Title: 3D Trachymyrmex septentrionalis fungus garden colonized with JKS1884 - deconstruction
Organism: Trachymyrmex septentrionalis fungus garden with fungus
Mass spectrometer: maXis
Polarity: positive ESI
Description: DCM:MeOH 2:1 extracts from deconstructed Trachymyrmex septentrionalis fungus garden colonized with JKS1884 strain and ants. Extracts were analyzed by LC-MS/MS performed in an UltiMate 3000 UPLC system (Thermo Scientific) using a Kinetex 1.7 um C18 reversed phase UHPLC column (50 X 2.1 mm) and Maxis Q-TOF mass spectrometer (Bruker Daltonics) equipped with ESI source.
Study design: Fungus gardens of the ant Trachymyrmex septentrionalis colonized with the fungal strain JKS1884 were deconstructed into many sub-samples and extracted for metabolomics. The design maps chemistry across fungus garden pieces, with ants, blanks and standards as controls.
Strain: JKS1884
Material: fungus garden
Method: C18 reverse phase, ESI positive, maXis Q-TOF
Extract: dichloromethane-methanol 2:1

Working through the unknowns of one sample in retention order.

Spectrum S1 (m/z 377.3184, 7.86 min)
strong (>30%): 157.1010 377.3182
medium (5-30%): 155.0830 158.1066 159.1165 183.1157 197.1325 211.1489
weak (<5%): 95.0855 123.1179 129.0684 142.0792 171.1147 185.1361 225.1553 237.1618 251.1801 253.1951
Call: Low-mass fragments fit 159.1165 C12H15+, 157.1010 C12H13+. Candidate ion formulas, none certain: C28H41+, score 0.44. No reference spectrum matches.

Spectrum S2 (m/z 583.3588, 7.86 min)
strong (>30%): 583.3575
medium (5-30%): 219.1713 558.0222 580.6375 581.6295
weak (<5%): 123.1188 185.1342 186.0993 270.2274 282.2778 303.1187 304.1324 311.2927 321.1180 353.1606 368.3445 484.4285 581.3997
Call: Formula: undetermined. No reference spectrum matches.

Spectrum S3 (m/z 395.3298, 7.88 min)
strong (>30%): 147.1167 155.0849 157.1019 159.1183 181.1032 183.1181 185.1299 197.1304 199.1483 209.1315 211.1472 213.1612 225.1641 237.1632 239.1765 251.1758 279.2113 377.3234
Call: Composition C28H43O+; not identified further. This scan alone may not settle the call.

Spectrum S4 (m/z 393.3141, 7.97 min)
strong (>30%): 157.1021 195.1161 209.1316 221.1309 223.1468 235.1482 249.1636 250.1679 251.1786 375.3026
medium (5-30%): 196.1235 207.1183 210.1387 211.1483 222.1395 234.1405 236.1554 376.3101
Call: Best ion formula, uncertain: C28H41O+.
Annotated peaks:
- 157.1021: C12H13+
- 195.1161: C15H15+
- 207.1183: C16H15+
- 211.1483: C16H19+
- 222.1395: C17H18+•
- 234.1405: C18H18+•
- 235.1482: C18H19+
- 236.1554: C18H20+•
- 249.1636: C19H21+
- 251.1786: C19H23+

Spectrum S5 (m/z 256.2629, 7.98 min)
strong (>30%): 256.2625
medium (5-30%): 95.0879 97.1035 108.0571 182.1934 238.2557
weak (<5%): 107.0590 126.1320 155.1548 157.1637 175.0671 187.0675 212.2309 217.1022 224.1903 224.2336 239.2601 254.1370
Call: Best ion formula, uncertain: C16H34NO+.

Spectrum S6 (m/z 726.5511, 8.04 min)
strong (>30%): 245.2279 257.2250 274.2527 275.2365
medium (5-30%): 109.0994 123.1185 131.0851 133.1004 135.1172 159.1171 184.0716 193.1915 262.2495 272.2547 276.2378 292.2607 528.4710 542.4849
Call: Likely formula C41H75NO9 ([M+H]+, ion C41H76NO9+). Likely class: Sphingolipids.
Annotated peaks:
- 131.0851: C10H11+
- 135.1172: C10H15+
- 159.1171: C12H15+
- 245.2279: C18H29+
- 274.2527: C19H32N+
- 275.2365: C19H31O+
- 528.4710: C39H60+•
- 542.4849: C40H62+•

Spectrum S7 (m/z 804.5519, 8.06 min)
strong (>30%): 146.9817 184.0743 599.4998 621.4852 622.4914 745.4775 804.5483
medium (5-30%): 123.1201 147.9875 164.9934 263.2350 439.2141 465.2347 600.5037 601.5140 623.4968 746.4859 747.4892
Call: Tentatively the lipid PC 36:4 (C44H80NO8P, [M+Na]+).
Annotated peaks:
- 146.9817: C2H5NaO4P+
- 164.9934: C2H7NaO5P+
- 263.2350: C16H32NaO+
- 599.4998: C37H68NaO4+
- 745.4775: C41H71NaO8P+ loss of C3H9N
- 746.4859: C41H72NaO8P+•

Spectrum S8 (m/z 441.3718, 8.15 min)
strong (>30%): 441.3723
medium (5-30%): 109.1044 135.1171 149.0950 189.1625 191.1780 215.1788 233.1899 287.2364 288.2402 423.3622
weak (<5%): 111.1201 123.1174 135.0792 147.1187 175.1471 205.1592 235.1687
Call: Tentatively 11-oxo-alpha-amyrin, CC1CCC2(C)CCC3(C)C(=CC(=O)C4C5(C)CCC(O)C(C)(C)C5CCC43C)C2C1C (C30H48O2, [M+H]+).
